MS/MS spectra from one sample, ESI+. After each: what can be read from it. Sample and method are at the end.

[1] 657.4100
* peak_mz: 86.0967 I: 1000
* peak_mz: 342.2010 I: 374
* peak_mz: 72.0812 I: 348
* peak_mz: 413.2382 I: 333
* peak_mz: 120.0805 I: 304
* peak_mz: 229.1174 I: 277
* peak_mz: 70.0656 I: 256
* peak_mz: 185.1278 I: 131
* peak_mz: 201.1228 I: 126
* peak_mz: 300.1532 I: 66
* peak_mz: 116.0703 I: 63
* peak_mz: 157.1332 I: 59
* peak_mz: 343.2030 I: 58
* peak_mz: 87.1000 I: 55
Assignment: By mass alone: 120.0805 C8H10N+, 116.0703 C5H10NO2+, 86.0967 C5H12N+, 72.0812 C4H10N+, 70.0656 C4H8N+. Often a marker: 120.0805 (phenylalanine immonium), 86.0967 (leucine or isoleucine immonium), 70.0656 (proline immonium); isomers are possible. Retention time: 648 s.

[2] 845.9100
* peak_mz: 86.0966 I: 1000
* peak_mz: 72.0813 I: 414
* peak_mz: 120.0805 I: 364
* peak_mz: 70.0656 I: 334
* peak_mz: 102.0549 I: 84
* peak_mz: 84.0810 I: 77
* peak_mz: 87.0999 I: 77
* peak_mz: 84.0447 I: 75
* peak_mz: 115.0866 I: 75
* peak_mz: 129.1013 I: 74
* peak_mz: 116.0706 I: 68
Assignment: By mass alone: 120.0805 C8H10N+, 116.0706 C5H10NO2+, 115.0866 C5H11N2O+, 102.0549 C4H8NO2+, 86.0966 C5H12N+, 84.0810 C5H10N+, 84.0447 C4H6NO+, 72.0813 C4H10N+, 70.0656 C4H8N+. Often a marker: 120.0805 (phenylalanine immonium), 86.0966 (leucine or isoleucine immonium), 70.0656 (proline immonium); isomers are possible. Retention time: 648 s.

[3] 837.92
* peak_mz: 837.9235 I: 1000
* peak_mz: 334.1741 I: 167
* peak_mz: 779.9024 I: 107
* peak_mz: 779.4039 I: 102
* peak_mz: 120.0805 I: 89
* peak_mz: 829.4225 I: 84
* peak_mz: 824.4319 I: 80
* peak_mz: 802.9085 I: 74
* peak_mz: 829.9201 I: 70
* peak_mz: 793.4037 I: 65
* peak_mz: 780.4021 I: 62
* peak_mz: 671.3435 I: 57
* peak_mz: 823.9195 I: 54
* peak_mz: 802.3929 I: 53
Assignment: By mass alone: 120.0805 C8H10N+. Often a marker: 120.0805 (phenylalanine immonium); isomers are possible. Retention time: 649 s.

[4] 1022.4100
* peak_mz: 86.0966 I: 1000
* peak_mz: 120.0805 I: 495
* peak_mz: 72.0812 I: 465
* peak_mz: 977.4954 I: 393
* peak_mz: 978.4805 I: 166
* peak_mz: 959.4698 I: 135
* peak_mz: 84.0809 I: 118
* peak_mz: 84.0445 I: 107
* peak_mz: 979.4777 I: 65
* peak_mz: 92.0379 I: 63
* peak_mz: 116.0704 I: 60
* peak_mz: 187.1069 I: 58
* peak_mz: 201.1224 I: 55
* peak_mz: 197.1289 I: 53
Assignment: By mass alone: 120.0805 C8H10N+, 116.0704 C5H10NO2+, 86.0966 C5H12N+, 84.0809 C5H10N+, 84.0445 C4H6NO+, 72.0812 C4H10N+. Often a marker: 120.0805 (phenylalanine immonium), 86.0966 (leucine or isoleucine immonium); isomers are possible. Retention time: 650 s.

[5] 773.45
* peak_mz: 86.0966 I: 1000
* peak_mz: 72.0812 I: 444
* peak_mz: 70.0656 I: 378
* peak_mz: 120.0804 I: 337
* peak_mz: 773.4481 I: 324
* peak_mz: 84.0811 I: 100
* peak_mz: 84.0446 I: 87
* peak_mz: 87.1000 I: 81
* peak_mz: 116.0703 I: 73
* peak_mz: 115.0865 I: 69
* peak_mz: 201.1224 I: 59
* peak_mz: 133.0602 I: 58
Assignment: By mass alone: 120.0804 C8H10N+, 116.0703 C5H10NO2+, 115.0865 C5H11N2O+, 86.0966 C5H12N+, 84.0811 C5H10N+, 84.0446 C4H6NO+, 72.0812 C4H10N+, 70.0656 C4H8N+. Often a marker: 120.0804 (phenylalanine immonium), 86.0966 (leucine or isoleucine immonium), 70.0656 (proline immonium); isomers are possible. Retention time: 651 s.

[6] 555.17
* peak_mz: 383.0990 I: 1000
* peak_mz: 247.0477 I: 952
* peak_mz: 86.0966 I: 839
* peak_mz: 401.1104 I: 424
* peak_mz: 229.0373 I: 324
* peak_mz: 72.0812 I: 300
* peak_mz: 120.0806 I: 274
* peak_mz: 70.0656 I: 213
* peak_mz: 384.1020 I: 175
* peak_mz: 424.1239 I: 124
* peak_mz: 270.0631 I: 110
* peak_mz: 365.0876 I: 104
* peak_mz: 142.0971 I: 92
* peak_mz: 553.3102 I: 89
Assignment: By mass alone: 142.0971 C6H12N3O+, 120.0806 C8H10N+, 86.0966 C5H12N+, 72.0812 C4H10N+, 70.0656 C4H8N+. Often a marker: 120.0806 (phenylalanine immonium), 86.0966 (leucine or isoleucine immonium), 70.0656 (proline immonium); isomers are possible. Retention time: 651 s.

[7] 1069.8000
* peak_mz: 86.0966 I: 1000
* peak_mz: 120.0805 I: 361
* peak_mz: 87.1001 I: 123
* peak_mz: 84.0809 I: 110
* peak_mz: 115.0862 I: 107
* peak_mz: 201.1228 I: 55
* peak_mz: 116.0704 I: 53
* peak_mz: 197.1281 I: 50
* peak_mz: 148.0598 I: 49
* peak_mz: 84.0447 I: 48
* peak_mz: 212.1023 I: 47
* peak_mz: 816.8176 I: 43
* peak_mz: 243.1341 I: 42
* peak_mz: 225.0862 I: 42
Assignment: By mass alone: 120.0805 C8H10N+, 116.0704 C5H10NO2+, 115.0862 C5H11N2O+, 86.0966 C5H12N+, 84.0809 C5H10N+. Often a marker: 120.0805 (phenylalanine immonium), 86.0966 (leucine or isoleucine immonium); isomers are possible. Retention time: 652 s.

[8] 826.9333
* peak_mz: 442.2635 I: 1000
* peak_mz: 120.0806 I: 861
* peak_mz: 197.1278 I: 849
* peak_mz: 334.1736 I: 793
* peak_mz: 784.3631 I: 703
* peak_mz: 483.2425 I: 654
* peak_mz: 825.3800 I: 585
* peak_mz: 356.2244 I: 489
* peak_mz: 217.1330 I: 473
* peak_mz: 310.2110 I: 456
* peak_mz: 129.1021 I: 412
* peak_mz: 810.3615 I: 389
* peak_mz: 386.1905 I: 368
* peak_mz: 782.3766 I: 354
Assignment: By mass alone: 129.1021 C6H13N2O+, 120.0806 C8H10N+. Often a marker: 120.0806 (phenylalanine immonium); isomers are possible. Retention time: 653 s.

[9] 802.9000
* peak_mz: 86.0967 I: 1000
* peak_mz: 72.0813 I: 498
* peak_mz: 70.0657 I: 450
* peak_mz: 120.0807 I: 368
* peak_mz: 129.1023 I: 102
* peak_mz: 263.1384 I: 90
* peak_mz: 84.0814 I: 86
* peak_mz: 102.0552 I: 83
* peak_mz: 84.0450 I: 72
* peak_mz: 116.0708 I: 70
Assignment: By mass alone: 129.1023 C6H13N2O+, 120.0807 C8H10N+, 116.0708 C5H10NO2+, 102.0552 C4H8NO2+, 86.0967 C5H12N+, 84.0814 C5H10N+, 84.0450 C4H6NO+, 72.0813 C4H10N+, 70.0657 C4H8N+. Often a marker: 120.0807 (phenylalanine immonium), 86.0967 (leucine or isoleucine immonium), 70.0657 (proline immonium); isomers are possible. Retention time: 655 s.

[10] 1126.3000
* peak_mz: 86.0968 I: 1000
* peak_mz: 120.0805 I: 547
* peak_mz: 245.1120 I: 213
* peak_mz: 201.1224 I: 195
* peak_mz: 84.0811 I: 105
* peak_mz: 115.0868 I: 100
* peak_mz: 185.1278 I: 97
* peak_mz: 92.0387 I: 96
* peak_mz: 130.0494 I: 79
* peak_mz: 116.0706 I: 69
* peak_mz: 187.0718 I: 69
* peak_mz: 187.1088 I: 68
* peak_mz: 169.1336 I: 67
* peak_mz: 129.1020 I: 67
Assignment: By mass alone: 169.1336 C9H17N2O+, 130.0494 C5H8NO3+, 129.1020 C6H13N2O+, 120.0805 C8H10N+, 116.0706 C5H10NO2+, 115.0868 C5H11N2O+, 86.0968 C5H12N+, 84.0811 C5H10N+. Often a marker: 120.0805 (phenylalanine immonium), 86.0968 (leucine or isoleucine immonium); isomers are possible. Retention time: 655 s.

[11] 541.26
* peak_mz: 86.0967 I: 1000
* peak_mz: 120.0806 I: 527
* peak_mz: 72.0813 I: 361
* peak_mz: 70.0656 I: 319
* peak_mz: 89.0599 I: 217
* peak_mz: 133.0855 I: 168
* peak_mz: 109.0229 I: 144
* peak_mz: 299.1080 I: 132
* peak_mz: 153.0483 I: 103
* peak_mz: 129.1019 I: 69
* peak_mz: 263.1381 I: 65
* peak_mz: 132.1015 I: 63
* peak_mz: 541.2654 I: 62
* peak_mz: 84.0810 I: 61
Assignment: By mass alone: 120.0806 C8H10N+, 89.0599 C4H9O2+, 86.0967 C5H12N+, 84.0810 C5H10N+, 72.0813 C4H10N+, 70.0656 C4H8N+. Often a marker: 120.0806 (phenylalanine immonium), 89.0599 (polyethylene glycol unit), 86.0967 (leucine or isoleucine immonium); isomers are possible. Retention time: 656 s.

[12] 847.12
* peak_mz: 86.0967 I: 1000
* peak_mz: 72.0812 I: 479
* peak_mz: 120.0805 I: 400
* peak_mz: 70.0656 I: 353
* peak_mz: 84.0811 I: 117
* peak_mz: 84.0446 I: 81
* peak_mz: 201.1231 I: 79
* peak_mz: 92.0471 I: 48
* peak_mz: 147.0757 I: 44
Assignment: By mass alone: 120.0805 C8H10N+, 86.0967 C5H12N+, 84.0811 C5H10N+, 84.0446 C4H6NO+, 72.0812 C4H10N+, 70.0656 C4H8N+. Often a marker: 120.0805 (phenylalanine immonium), 86.0967 (leucine or isoleucine immonium), 70.0656 (proline immonium); isomers are possible. Retention time: 656 s.

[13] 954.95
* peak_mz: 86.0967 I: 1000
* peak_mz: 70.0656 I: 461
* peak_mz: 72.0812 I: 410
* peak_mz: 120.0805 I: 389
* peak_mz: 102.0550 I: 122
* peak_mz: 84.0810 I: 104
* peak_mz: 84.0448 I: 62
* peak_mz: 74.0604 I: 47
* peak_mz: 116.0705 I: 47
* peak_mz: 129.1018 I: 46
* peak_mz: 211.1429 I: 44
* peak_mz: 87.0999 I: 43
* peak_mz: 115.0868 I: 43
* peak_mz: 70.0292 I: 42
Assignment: By mass alone: 120.0805 C8H10N+, 102.0550 C4H8NO2+, 86.0967 C5H12N+, 84.0810 C5H10N+, 84.0448 C4H6NO+, 72.0812 C4H10N+, 70.0656 C4H8N+. Often a marker: 120.0805 (phenylalanine immonium), 86.0967 (leucine or isoleucine immonium), 70.0656 (proline immonium); isomers are possible. Retention time: 661 s.

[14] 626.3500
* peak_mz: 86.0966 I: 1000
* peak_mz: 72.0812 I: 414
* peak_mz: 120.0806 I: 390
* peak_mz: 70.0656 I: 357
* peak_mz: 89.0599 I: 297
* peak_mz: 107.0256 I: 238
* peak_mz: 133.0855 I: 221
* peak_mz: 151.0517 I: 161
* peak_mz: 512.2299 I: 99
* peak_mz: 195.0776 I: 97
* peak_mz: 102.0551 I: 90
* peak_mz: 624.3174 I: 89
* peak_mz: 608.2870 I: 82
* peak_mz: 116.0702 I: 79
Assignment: By mass alone: 120.0806 C8H10N+, 116.0702 C5H10NO2+, 102.0551 C4H8NO2+, 89.0599 C4H9O2+, 86.0966 C5H12N+, 72.0812 C4H10N+, 70.0656 C4H8N+. Often a marker: 120.0806 (phenylalanine immonium), 89.0599 (polyethylene glycol unit), 86.0966 (leucine or isoleucine immonium); isomers are possible. Retention time: 667 s.

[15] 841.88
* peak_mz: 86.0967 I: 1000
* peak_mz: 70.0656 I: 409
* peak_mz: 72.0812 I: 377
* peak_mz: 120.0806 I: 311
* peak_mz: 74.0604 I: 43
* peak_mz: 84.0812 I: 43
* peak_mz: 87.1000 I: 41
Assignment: By mass alone: 120.0806 C8H10N+, 86.0967 C5H12N+, 72.0812 C4H10N+, 70.0656 C4H8N+. Often a marker: 120.0806 (phenylalanine immonium), 86.0967 (leucine or isoleucine immonium), 70.0656 (proline immonium); isomers are possible. Retention time: 670 s.

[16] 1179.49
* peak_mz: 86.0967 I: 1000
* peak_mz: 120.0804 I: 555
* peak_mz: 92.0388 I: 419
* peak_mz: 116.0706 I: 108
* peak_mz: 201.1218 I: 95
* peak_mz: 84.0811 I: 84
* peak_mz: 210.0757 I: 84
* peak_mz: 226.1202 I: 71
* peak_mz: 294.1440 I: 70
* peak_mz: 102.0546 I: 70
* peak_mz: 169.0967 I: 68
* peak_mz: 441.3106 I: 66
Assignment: By mass alone: 120.0804 C8H10N+, 116.0706 C5H10NO2+, 102.0546 C4H8NO2+, 86.0967 C5H12N+, 84.0811 C5H10N+. Often a marker: 120.0804 (phenylalanine immonium), 86.0967 (leucine or isoleucine immonium); isomers are possible. Retention time: 671 s.

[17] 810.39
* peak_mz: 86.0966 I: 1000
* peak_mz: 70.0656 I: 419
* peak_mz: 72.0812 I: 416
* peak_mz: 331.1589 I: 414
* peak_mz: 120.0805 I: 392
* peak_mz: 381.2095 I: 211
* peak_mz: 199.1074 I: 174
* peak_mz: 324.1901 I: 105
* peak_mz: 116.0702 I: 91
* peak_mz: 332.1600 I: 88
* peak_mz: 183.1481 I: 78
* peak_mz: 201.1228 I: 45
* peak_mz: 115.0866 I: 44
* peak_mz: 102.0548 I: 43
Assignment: By mass alone: 120.0805 C8H10N+, 116.0702 C5H10NO2+, 86.0966 C5H12N+, 72.0812 C4H10N+, 70.0656 C4H8N+. Often a marker: 120.0805 (phenylalanine immonium), 86.0966 (leucine or isoleucine immonium), 70.0656 (proline immonium); isomers are possible. Retention time: 672 s.

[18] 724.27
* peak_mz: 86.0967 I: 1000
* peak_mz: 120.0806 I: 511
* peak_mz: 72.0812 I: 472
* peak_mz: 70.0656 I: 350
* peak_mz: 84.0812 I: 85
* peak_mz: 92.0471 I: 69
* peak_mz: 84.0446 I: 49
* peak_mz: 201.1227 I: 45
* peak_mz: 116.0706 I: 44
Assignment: By mass alone: 120.0806 C8H10N+, 86.0967 C5H12N+, 84.0812 C5H10N+, 72.0812 C4H10N+, 70.0656 C4H8N+. Often a marker: 120.0806 (phenylalanine immonium), 86.0967 (leucine or isoleucine immonium), 70.0656 (proline immonium); isomers are possible. Retention time: 674 s.

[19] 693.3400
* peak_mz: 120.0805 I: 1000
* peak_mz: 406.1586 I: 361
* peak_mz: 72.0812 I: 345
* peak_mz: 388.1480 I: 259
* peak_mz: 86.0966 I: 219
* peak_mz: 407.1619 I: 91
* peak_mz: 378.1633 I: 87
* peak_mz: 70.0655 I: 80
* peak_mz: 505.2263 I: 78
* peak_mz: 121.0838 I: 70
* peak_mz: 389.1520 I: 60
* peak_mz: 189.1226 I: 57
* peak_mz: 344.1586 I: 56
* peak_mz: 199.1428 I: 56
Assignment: By mass alone: 120.0805 C8H10N+, 86.0966 C5H12N+, 72.0812 C4H10N+, 70.0655 C4H8N+. Often a marker: 120.0805 (phenylalanine immonium), 86.0966 (leucine or isoleucine immonium); isomers are possible. Retention time: 675 s.

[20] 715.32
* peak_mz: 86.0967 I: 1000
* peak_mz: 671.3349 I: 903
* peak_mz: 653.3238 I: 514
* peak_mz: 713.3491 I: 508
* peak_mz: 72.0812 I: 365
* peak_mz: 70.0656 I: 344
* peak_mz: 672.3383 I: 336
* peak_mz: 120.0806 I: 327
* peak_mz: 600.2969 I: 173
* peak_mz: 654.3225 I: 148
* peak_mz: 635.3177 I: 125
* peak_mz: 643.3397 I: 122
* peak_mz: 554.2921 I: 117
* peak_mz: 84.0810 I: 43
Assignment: By mass alone: 120.0806 C8H10N+, 86.0967 C5H12N+, 72.0812 C4H10N+, 70.0656 C4H8N+. Often a marker: 120.0806 (phenylalanine immonium), 86.0967 (leucine or isoleucine immonium), 70.0656 (proline immonium); isomers are possible. Retention time: 675 s.

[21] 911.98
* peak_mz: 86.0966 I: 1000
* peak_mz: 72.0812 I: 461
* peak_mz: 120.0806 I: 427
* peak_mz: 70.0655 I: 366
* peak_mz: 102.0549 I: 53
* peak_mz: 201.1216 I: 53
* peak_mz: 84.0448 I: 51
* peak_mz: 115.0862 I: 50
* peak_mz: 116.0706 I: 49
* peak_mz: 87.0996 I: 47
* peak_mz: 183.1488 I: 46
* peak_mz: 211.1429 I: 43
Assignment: By mass alone: 120.0806 C8H10N+, 102.0549 C4H8NO2+, 86.0966 C5H12N+, 84.0448 C4H6NO+, 72.0812 C4H10N+, 70.0655 C4H8N+. Often a marker: 120.0806 (phenylalanine immonium), 86.0966 (leucine or isoleucine immonium), 70.0655 (proline immonium); isomers are possible. Retention time: 676 s.

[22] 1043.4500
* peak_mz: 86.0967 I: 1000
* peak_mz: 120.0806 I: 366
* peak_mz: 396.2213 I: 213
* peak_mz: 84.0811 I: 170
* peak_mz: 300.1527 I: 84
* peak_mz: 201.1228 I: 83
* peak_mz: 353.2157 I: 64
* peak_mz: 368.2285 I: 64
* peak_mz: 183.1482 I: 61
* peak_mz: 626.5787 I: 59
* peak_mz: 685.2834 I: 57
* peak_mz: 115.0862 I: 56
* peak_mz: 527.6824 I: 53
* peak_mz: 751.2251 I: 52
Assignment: By mass alone: 120.0806 C8H10N+, 115.0862 C5H11N2O+, 86.0967 C5H12N+, 84.0811 C5H10N+. Often a marker: 120.0806 (phenylalanine immonium), 86.0967 (leucine or isoleucine immonium), 84.0811 (lysine or pipecolate immonium); isomers are possible. Retention time: 679 s.

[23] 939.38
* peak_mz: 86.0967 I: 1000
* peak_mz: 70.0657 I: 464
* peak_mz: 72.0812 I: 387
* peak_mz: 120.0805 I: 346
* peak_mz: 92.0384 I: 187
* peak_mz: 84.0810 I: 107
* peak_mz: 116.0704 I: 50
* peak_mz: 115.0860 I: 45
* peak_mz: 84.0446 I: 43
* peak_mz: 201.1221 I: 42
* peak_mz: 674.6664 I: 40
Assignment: By mass alone: 120.0805 C8H10N+, 116.0704 C5H10NO2+, 86.0967 C5H12N+, 84.0810 C5H10N+, 72.0812 C4H10N+, 70.0657 C4H8N+. Often a marker: 120.0805 (phenylalanine immonium), 86.0967 (leucine or isoleucine immonium), 70.0657 (proline immonium); isomers are possible. Retention time: 679 s.

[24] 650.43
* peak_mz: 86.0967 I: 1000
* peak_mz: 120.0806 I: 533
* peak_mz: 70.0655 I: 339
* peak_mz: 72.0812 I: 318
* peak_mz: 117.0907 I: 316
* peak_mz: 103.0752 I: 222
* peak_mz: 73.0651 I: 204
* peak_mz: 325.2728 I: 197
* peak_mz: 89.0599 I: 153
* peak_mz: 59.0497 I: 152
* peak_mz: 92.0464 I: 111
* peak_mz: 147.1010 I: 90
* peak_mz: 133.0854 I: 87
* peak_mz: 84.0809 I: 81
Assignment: By mass alone: 120.0806 C8H10N+, 103.0752 C5H11O2+, 89.0599 C4H9O2+, 86.0967 C5H12N+, 84.0809 C5H10N+, 73.0651 C4H9O+, 72.0812 C4H10N+, 70.0655 C4H8N+, 59.0497 C3H7O+. Often a marker: 120.0806 (phenylalanine immonium), 89.0599 (polyethylene glycol unit), 86.0967 (leucine or isoleucine immonium); isomers are possible. Retention time: 680 s.

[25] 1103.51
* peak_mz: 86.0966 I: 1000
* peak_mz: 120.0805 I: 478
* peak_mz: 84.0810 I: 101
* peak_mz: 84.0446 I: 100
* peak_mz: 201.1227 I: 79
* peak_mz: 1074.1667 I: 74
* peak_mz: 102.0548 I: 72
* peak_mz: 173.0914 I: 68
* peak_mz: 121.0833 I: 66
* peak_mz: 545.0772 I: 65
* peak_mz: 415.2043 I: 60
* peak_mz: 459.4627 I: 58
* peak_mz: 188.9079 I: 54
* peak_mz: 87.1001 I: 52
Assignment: By mass alone: 173.0914 C7H13N2O3+, 120.0805 C8H10N+, 102.0548 C4H8NO2+, 86.0966 C5H12N+, 84.0810 C5H10N+, 84.0446 C4H6NO+. Often a marker: 120.0805 (phenylalanine immonium), 86.0966 (leucine or isoleucine immonium); isomers are possible. Retention time: 680 s.

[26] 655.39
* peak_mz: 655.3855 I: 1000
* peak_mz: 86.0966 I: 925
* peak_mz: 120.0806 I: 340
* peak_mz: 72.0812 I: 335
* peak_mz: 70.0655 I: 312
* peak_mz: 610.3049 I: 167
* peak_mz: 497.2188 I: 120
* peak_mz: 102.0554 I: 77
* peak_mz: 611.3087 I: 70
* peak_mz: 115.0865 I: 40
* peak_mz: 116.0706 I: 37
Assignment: By mass alone: 120.0806 C8H10N+, 102.0554 C4H8NO2+, 86.0966 C5H12N+, 72.0812 C4H10N+, 70.0655 C4H8N+. Often a marker: 120.0806 (phenylalanine immonium), 86.0966 (leucine or isoleucine immonium), 70.0655 (proline immonium); isomers are possible. Retention time: 681 s.

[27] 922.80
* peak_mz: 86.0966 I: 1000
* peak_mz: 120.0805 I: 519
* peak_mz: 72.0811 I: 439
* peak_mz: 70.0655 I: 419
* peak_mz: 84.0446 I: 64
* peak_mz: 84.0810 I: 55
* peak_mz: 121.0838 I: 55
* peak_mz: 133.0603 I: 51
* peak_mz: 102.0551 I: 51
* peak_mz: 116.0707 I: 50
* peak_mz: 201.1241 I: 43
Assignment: By mass alone: 120.0805 C8H10N+, 116.0707 C5H10NO2+, 102.0551 C4H8NO2+, 86.0966 C5H12N+, 84.0810 C5H10N+, 84.0446 C4H6NO+, 72.0811 C4H10N+, 70.0655 C4H8N+. Often a marker: 120.0805 (phenylalanine immonium), 86.0966 (leucine or isoleucine immonium), 70.0655 (proline immonium); isomers are possible. Retention time: 681 s.

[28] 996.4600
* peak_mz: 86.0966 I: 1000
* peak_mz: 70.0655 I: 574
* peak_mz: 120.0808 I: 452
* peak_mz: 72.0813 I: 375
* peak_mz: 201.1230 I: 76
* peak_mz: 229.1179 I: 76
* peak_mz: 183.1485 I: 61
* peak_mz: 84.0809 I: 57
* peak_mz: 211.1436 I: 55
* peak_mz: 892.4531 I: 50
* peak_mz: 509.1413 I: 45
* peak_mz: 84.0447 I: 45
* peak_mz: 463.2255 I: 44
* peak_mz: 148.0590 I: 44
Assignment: By mass alone: 120.0808 C8H10N+, 86.0966 C5H12N+, 84.0809 C5H10N+, 72.0813 C4H10N+, 70.0655 C4H8N+. Often a marker: 120.0808 (phenylalanine immonium), 86.0966 (leucine or isoleucine immonium), 70.0655 (proline immonium); isomers are possible. Retention time: 682 s.

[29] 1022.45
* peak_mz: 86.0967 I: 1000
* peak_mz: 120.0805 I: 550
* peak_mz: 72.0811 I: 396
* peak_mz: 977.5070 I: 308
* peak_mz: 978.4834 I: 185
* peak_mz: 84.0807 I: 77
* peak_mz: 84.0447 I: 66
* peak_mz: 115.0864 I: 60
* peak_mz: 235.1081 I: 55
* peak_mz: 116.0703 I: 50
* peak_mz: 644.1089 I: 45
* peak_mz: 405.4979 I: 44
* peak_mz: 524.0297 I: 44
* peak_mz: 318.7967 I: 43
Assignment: By mass alone: 120.0805 C8H10N+, 116.0703 C5H10NO2+, 115.0864 C5H11N2O+, 86.0967 C5H12N+, 84.0807 C5H10N+, 84.0447 C4H6NO+, 72.0811 C4H10N+. Often a marker: 120.0805 (phenylalanine immonium), 86.0967 (leucine or isoleucine immonium); isomers are possible. Retention time: 683 s.

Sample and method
Sample origin: Nostoc punctiforme
Acquired on: Q Exactive
Preparation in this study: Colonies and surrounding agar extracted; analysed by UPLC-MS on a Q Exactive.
Study design: Nostoc punctiforme wild type and a pks2 knockout mutant were grown on nitrogen-replete (BG11) and nitrogen-free (BG110) agar. Colonies and surrounding agar were extracted to compare metabolite profiles between mutant and wild type.
Sample metadata: genotype: pks2 knockout; extract: agar surrounding colonies; strain: ATCC 29133 (PCC 73102)
Data set: Nostoc punctiforme ATCC 29133
